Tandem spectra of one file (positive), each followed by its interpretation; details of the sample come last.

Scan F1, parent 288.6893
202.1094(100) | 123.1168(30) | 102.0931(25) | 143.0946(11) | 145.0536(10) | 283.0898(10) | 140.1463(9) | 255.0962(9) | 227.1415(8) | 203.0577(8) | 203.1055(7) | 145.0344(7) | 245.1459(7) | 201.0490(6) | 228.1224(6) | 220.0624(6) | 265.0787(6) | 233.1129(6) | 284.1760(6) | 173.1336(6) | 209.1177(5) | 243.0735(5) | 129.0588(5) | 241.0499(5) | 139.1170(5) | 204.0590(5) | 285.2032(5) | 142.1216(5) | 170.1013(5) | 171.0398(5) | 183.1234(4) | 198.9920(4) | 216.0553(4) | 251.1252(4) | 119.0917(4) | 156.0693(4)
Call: Not annotated. RT = 252 s

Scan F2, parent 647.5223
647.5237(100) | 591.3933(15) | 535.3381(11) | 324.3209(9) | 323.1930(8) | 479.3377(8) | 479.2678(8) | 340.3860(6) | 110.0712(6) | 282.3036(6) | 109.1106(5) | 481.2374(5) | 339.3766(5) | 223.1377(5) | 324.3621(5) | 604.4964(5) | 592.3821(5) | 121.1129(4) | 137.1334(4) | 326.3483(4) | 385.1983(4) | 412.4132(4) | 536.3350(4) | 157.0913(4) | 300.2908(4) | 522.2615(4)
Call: Tentative composition C38H72NaO6+. This ion alone may not settle the call. RT = 600 s

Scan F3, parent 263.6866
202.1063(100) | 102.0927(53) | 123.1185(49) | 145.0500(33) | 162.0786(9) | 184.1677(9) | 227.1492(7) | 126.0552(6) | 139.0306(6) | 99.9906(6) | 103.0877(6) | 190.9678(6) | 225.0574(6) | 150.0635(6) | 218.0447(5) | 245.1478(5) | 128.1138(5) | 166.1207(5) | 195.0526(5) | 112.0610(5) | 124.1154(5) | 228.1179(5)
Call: Unknown. RT = 271 s

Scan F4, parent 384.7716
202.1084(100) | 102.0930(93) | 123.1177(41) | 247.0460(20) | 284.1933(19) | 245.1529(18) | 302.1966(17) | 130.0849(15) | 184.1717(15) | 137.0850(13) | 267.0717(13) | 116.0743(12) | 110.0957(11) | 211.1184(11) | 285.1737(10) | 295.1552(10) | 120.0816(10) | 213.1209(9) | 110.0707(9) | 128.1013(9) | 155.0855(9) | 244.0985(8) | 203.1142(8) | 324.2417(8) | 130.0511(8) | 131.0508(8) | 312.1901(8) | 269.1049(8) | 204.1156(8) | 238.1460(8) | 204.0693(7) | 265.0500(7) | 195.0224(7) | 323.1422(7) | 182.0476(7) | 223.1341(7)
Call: Low-mass fragments fit 155.0855 C12H11+, 130.0511 C5H8NO3+, 123.1177 C9H15+, 120.0816 C8H10N+. RT = 180 s

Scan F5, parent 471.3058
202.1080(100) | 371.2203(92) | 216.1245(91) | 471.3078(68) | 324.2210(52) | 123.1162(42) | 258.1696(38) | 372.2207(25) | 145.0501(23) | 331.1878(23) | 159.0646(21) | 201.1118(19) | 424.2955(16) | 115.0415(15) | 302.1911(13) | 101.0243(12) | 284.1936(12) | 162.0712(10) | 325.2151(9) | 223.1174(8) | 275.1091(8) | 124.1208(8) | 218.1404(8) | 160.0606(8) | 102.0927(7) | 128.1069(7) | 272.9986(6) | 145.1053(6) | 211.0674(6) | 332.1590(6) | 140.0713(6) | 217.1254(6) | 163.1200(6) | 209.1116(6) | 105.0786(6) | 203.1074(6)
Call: Low-mass fragments fit 102.0927 C5H12NO+, 101.0243 C4H5O3+. Tentative formulas, best first: C24H43N2O7+, score 0.21. RT = 256 s

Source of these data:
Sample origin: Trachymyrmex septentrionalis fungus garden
MS platform: maXis
Method: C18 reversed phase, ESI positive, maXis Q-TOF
Extract: dichloromethane:methanol 2:1
Material: fungus garden
Data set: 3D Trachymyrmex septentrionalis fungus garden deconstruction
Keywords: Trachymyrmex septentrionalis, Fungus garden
